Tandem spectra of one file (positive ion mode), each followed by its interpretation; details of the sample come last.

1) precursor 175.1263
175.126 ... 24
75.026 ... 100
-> Ion C8H19N2S+, likely [M+H]+ of C8H18N2S; structure open. This scan alone may not settle the call. Estimated probability 0.81. RT 190 s.

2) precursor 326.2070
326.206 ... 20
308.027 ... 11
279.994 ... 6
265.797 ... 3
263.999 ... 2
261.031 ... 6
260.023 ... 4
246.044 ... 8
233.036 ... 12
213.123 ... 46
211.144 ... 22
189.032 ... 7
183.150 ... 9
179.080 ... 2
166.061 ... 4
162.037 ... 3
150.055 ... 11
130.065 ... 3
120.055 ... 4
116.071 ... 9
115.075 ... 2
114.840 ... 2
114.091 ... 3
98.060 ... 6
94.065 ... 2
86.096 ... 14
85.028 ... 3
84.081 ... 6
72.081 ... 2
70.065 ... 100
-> [M+H]+ of C16H27N3O4; a weak lead is Ile-Pro-Pro, CCC(C)C(N)C(=O)N1CCCC1C(=O)N1CCCC1C(=O)O or something close to it. Estimated probability 0.54. RT 188 s.
Candidates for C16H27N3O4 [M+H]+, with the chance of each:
- Ile-Pro-Pro, CCC(C)C(N)C(=O)N1CCCC1C(=O)N1CCCC1C(=O)O: 0.54
- Leu-Pro-Pro, CC(C)CC(N)C(=O)N1CCCC1C(=O)N1CCCC1C(=O)O: 0.13
- other: 0.33

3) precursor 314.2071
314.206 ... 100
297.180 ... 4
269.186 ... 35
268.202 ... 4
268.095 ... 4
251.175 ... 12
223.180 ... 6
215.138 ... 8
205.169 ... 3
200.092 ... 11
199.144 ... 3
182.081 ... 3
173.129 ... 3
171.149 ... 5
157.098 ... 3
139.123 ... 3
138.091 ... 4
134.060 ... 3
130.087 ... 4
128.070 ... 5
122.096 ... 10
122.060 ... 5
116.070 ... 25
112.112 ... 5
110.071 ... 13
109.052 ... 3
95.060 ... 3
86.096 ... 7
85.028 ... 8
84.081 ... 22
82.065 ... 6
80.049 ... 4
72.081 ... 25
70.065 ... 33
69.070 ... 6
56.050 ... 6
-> Losses from the precursor: NH3 to 297.180, CH3NO to 269.186, CH2O2 to 268.202. Composition C15H28N3O4+; not identified further. This scan alone may not settle the call. Estimated probability 0.92. RT 194 s.

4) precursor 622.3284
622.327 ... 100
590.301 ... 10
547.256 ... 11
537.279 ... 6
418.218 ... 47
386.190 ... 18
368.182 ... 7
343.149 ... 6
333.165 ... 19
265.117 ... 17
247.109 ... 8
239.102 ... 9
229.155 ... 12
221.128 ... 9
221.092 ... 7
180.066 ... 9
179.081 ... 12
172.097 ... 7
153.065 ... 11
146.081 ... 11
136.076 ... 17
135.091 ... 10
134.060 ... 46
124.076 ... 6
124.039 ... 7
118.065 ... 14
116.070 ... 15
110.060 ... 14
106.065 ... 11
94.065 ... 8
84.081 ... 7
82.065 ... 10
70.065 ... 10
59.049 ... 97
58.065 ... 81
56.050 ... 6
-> Losses from the precursor: CH4O to 590.301. Fragments with one fitting formula: 136.076 C8H10NO+, 118.065 C8H8N+, 116.070 C5H10NO2+, 59.049 C3H7O+, 58.065 C3H8N+. Ranked ion formulas (unconfirmed): C26H48N5O12+ (96% of fragment height). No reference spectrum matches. RT 181 s.

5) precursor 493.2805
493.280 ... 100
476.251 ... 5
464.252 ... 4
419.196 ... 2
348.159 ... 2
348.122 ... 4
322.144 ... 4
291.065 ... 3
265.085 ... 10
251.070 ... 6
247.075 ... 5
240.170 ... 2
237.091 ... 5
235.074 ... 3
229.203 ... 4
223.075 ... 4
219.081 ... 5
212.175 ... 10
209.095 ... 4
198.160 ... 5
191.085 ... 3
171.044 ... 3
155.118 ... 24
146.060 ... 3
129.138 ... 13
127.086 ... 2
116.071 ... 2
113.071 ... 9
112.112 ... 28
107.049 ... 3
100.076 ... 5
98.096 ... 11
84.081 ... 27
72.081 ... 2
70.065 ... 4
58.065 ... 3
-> [M+H]+ of C28H36N4O4; a weak lead is O=C1CC2NCCCNCCCCN(CCCN1)C(=O)C1c3c(cccc32)OC1c1ccc(O)cc1 or something close to it. Estimated probability 0.52. RT 192 s.
Candidates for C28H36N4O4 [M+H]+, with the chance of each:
- O=C1C2c3cc(ccc3OC2c2ccc(O)cc2)C2CC(O)=NCCCN1CCCCNCCCN2: 0.30
- O=C1CC2NCCCNCCCCN(CCCN1)C(=O)C1c3c(cccc32)OC1c1ccc(O)cc1: 0.18
- O=C1CC2NCCCNCCCCN(CCCN1)C(=O)C=Cc1ccc(O)c(c1)Oc1ccc2cc1: 0.08
- other: 0.44

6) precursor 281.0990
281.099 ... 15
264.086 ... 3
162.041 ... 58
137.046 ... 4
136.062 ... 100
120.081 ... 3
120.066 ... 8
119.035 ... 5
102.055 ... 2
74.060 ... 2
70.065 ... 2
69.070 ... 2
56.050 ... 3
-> [M+H]+ of C10H12N6O4; best candidate, uncertain: 3-hydroxy-2-(7H-purin-6-ylcarbamoylamino)butanoic acid, CC(O)C(NC(=O)Nc1ncnc2nc[nH]c12)C(=O)O. Estimated probability 0.65. RT 172 s.
Candidates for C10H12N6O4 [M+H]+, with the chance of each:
- 3-hydroxy-2-(7H-purin-6-ylcarbamoylamino)butanoic acid, CC(O)C(NC(=O)Nc1ncnc2nc[nH]c12)C(=O)O: 0.65
- other: 0.35

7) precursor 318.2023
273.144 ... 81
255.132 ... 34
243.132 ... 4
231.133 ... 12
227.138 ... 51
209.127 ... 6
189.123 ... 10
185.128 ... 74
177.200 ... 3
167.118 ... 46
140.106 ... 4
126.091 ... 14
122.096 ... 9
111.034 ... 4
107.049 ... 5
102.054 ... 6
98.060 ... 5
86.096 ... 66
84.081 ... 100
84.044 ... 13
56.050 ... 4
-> Losses from the precursor: C2H7N to 273.144, C3H9NO2 to 227.138. Fragments with one fitting formula: 167.118 C9H15N2O+, 126.091 C7H12NO+, 86.096 C5H12N+, 84.081 C5H10N+, 84.044 C4H6NO+. Ranked ion formulas (unconfirmed): C14H28N3O5+ (89% of fragment height). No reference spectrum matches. RT 173 s.

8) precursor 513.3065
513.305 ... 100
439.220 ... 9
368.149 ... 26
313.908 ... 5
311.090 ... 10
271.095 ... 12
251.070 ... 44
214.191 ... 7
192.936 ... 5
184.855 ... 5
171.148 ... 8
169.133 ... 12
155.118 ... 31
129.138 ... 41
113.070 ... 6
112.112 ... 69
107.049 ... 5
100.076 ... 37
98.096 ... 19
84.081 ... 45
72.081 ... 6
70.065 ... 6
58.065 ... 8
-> Fragments with one fitting formula: 155.118 C8H15N2O+, 129.138 C7H17N2+, 112.112 C7H14N+, 100.076 C5H10NO+, 84.081 C5H10N+. Ranked ion formulas (unconfirmed): C28H41N4O5+ (94% of fragment height). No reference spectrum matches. RT 174 s.

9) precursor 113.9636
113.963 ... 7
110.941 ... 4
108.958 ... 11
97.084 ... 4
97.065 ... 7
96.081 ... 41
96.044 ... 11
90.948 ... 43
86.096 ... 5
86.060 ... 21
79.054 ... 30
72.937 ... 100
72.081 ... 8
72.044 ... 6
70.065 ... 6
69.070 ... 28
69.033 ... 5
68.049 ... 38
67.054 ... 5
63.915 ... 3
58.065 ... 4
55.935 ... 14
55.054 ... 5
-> Likely iron adduct ion: FeC2H4NO+. Estimated probability 0.97. RT 167 s.

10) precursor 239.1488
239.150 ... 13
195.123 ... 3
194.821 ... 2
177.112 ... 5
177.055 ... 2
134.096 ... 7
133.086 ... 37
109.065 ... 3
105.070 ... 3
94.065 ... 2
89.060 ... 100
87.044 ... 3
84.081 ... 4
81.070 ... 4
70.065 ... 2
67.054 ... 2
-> Likely pentaethylene glycol, OCCOCCOCCOCCOCCO (C10H22O6, [M+H]+). Estimated probability 0.88. RT 195 s.
Candidates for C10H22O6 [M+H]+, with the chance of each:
- pentaethylene glycol, OCCOCCOCCOCCOCCO: 0.88
- other: 0.12

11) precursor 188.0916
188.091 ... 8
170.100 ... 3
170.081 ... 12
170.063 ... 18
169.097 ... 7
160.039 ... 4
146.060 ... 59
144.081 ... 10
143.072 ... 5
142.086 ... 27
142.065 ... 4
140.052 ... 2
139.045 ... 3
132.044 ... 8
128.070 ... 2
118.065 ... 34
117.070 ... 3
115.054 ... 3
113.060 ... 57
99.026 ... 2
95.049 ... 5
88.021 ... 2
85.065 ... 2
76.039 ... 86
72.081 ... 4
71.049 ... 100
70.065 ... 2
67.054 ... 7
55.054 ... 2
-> Losses from the precursor: H2O to 170.081, CH2O2 to 142.086, C2H5NO2 to 113.060. Ion C8H14NO4+, likely [M+H]+ of C8H13NO4; structure open. Class: Carboxylic acids and derivatives. Estimated probability 0.71. RT 181 s.
Candidates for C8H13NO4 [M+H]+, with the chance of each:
- CCCC(=O)CC(=O)NCC(=O)O (in silico): 0.17
- other: 0.83

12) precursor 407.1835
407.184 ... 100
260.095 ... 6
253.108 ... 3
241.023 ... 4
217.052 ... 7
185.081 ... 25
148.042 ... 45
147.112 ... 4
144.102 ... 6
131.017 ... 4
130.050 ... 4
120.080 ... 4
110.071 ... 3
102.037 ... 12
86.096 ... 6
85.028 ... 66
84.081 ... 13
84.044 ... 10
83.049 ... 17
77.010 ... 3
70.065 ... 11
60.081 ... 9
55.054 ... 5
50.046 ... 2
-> Fragments with one fitting formula: 85.028 C4H5O2+, 84.081 C5H10N+, 84.044 C4H6NO+, 83.049 C5H7O+, 70.065 C4H8N+. Ranked ion formulas (unconfirmed): C17H31N2O7S+ (88% of fragment height). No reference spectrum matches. RT 194 s.

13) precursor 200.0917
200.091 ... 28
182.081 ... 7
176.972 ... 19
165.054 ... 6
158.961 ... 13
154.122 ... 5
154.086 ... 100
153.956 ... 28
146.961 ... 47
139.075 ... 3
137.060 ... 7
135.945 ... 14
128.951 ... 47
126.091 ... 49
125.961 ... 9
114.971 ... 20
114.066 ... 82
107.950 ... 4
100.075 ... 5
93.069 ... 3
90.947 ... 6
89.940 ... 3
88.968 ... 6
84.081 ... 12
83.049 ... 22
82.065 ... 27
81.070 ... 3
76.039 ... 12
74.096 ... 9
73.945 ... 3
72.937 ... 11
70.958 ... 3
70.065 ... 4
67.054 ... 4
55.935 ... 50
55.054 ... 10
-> Losses from the precursor: CH2O2 to 154.086, C2H2O3 to 126.091. Composition C9H14NO4+; not identified further. This scan alone may not settle the call. Some main peaks are unassigned, so the spectrum may be mixed. RT 187 s.

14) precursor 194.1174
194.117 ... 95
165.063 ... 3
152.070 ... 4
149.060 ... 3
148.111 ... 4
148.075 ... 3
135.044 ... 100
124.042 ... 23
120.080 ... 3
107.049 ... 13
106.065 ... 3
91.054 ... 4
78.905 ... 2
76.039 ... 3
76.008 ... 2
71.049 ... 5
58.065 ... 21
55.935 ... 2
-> Losses from the precursor: C3H9N to 135.044. [M]+ of C11H16NO2; best candidate, uncertain: (4-carboxyphenyl)methyl-trimethylazanium, C[N+](C)(C)Cc1ccc(C(=O)O)cc1. Estimated probability 0.55. RT 168 s.
Candidates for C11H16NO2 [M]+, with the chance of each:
- (4-carboxyphenyl)methyl-trimethylazanium, C[N+](C)(C)Cc1ccc(C(=O)O)cc1: 0.55
- (3-carboxyphenyl)methyl-trimethylazanium, C[N+](C)(C)Cc1cccc(C(=O)O)c1: 0.06
- other: 0.39

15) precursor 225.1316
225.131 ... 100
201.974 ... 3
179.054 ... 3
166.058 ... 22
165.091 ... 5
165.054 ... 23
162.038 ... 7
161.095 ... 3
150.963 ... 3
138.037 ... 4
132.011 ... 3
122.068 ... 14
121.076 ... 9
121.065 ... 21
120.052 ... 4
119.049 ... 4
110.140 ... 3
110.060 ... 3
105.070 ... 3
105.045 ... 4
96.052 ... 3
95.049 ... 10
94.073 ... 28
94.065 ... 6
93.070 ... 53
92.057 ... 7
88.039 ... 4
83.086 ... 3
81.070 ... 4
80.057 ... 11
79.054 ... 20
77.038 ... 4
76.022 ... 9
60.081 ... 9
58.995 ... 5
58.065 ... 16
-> Losses from the precursor: C3H9N to 166.058. Fragments with one fitting formula: 121.065 C8H9O+, 95.049 C6H7O+, 93.070 C7H9+, 79.054 C6H7+, 58.065 C3H8N+. No formula scored well. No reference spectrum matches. RT 168 s.

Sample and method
Organism: Mus musculus
Mass spectrometer: Q Exactive
Run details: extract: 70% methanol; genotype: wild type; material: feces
Study: BAAT knockout mouse metabolome
